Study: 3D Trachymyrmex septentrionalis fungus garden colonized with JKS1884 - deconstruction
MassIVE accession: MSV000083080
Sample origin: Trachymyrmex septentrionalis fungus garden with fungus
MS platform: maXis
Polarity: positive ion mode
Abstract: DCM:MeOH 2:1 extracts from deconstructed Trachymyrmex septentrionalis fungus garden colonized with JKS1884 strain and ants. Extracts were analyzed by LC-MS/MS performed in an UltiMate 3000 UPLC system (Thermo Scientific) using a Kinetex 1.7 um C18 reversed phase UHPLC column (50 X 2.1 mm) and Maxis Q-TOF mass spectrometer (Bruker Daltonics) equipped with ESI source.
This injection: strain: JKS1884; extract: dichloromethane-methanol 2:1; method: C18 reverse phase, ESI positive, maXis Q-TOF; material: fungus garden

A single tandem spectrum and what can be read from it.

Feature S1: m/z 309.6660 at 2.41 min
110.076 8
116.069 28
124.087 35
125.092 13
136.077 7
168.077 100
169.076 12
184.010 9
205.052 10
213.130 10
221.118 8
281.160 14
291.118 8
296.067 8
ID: Formula: undetermined. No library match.
